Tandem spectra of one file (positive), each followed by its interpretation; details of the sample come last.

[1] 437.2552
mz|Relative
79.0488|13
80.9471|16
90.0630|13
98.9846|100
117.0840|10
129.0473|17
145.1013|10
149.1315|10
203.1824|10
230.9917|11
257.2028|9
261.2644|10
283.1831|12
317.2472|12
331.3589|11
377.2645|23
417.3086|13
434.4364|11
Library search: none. No confident formula. Fragments with one fitting formula: 149.1315 C11H17+, 145.1013 C11H13+. Retention time: 7.3 min.

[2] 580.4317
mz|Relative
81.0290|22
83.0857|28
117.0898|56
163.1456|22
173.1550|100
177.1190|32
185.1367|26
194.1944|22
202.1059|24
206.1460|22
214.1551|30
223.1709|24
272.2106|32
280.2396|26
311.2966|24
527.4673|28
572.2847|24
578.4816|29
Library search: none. No confident formula. Fragments with one fitting formula: 83.0857 C6H11+. Retention time: 8.6 min.

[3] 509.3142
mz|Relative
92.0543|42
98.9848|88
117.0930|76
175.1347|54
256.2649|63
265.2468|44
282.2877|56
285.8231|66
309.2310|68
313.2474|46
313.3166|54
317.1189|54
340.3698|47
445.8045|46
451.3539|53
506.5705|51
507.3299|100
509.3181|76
Best ion formula, uncertain: C30H47NaO3P+. Another ion of the same compound would help confirm this. Retention time: 8.6 min.

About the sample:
Organism or sample type: Homo sapiens
Instrument: maXis impact HD
Study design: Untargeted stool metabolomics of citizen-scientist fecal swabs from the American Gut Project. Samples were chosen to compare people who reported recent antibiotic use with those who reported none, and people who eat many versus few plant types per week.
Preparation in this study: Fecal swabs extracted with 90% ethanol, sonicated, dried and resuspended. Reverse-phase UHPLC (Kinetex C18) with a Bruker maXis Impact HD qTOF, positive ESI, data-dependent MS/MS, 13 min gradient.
Material: stool (fecal swab)
Extract: 90% ethanol-water
Method: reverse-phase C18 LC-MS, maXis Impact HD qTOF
Study: American Gut Phase 1 - Metabolomics
MassIVE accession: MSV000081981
